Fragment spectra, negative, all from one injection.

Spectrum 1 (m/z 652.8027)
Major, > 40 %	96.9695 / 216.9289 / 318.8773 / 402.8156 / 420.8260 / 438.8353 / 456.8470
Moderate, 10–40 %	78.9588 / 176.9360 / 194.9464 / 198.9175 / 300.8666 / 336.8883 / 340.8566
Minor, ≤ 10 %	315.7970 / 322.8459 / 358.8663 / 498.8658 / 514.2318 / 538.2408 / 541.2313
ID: Reads as inorganic or metal-containing ion.

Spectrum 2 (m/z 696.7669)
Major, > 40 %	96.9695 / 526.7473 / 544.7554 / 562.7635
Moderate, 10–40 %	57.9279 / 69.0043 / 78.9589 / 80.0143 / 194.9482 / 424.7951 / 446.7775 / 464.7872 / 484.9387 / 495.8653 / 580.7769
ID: Reads as inorganic or metal-containing ion.

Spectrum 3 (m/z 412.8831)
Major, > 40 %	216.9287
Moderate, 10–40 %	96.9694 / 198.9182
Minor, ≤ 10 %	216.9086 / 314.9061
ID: Reads as inorganic or metal-containing ion.

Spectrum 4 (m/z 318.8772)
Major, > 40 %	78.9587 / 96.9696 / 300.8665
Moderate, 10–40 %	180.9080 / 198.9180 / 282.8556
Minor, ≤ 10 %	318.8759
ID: Reads as inorganic or metal-containing ion.

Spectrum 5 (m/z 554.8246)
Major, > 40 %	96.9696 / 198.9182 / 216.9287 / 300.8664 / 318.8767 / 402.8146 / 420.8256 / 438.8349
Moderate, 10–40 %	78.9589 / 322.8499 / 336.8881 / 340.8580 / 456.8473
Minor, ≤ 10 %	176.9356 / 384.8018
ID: Reads as inorganic or metal-containing ion.

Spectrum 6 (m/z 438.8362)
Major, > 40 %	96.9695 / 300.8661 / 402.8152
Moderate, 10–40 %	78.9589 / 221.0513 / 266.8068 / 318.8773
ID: Reads as inorganic or metal-containing ion.

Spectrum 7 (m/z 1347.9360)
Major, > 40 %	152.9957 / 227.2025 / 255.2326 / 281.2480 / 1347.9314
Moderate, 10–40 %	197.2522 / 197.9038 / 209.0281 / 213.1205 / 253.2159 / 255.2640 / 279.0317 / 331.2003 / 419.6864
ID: Probably CL 64:2, C73H138O17P2, as [M-H]-.

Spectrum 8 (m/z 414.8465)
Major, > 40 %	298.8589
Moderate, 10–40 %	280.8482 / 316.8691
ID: Reads as inorganic or metal-containing ion.

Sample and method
Source: Homo sapiens
Acquired on: Thermo Q Exactive Orbitrap
Strain: LNCaP AI
Extract: butanol-methanol (1:1)
Material: LNCaP AI cells
Method: negative polarity, reversed-phase C18
Sample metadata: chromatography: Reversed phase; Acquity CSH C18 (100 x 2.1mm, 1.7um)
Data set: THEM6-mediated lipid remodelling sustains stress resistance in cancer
